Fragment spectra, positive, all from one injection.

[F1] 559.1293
(223.043,19), (224.044,11) = C9H12ClNNaO2+, (225.043,23), (226.047,15), (286.992,21),
(299.053,16) = C20H11OS+, (301.044,16), (356.063,13), (357.058,31), (559.130,1000) = precursor
Annotation: Best ion formula, uncertain: C26H25ClN6NaO3S+. A better scan would help confirm this. Confidence 0.69. Elutes at 370 s.
Ranked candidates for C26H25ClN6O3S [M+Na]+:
N#CCCN(C1CCCC1)S(=O)(=O)c1ccc(Nc2ncc3c(n2)-c2ccc(Cl)cc2NC(=O)C3)cc1 (0.08)
[C-]#[N+]CCN(C1CCCC1)S(=O)(=O)c1ccc(Nc2ncc3c(n2)-c2ccc(Cl)cc2NC(=O)C3)cc1 (0.03)
something else (0.89)

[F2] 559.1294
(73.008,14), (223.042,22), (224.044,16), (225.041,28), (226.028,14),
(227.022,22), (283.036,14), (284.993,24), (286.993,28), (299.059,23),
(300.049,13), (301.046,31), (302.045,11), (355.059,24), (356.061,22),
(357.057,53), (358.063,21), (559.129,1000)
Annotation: Best ion formula, uncertain: C26H25ClN6NaO3S+. A better scan would help confirm this. Confidence 0.69. Elutes at 373 s.
Ranked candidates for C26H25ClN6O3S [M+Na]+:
N#CCCN(C1CCCC1)S(=O)(=O)c1ccc(Nc2ncc3c(n2)-c2ccc(Cl)cc2NC(=O)C3)cc1 (0.08)
[C-]#[N+]CCN(C1CCCC1)S(=O)(=O)c1ccc(Nc2ncc3c(n2)-c2ccc(Cl)cc2NC(=O)C3)cc1 (0.03)
something else (0.89)

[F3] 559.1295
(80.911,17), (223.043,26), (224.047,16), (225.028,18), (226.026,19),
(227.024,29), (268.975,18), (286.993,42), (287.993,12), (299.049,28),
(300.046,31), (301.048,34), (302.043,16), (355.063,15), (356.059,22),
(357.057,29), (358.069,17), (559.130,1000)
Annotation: Best ion formula, uncertain: C26H25ClN6NaO3S+. A better scan would help confirm this. Confidence 0.69. Elutes at 375 s.
Ranked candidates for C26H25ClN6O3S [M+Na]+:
N#CCCN(C1CCCC1)S(=O)(=O)c1ccc(Nc2ncc3c(n2)-c2ccc(Cl)cc2NC(=O)C3)cc1 (0.08)
[C-]#[N+]CCN(C1CCCC1)S(=O)(=O)c1ccc(Nc2ncc3c(n2)-c2ccc(Cl)cc2NC(=O)C3)cc1 (0.03)
something else (0.89)

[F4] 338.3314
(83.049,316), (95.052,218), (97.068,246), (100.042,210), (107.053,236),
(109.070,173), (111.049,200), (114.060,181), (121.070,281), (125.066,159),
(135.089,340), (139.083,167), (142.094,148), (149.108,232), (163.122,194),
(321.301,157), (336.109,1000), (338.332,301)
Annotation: Low-mass fragments fit 83.049 C5H7O+. Elutes at 406 s.

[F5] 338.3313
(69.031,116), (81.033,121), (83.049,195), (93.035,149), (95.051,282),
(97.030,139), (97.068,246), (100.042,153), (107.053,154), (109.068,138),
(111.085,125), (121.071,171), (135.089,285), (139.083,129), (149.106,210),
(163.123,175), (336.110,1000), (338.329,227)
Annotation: Low-mass fragments fit 83.049 C5H7O+, 81.033 C5H5O+. Elutes at 409 s.

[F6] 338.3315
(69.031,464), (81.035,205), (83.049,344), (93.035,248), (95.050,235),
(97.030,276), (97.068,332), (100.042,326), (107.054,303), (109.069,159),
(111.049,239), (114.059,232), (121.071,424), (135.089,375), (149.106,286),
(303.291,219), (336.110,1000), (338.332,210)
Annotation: Low-mass fragments fit 83.049 C5H7O+. Elutes at 411 s.

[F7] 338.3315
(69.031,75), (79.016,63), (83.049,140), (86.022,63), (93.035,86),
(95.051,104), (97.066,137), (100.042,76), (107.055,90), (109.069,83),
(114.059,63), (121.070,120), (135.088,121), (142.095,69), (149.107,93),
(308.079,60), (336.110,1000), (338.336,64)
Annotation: Low-mass fragments fit 83.049 C5H7O+. Elutes at 412 s.

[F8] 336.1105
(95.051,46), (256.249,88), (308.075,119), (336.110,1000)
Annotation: Best ion formula, uncertain: C17H14N5O3+. A better scan would help confirm this. Elutes at 436 s.

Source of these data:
Instrument: impact HD
Run type: pooled QC
Study: Human Skin Microbiome Isolates
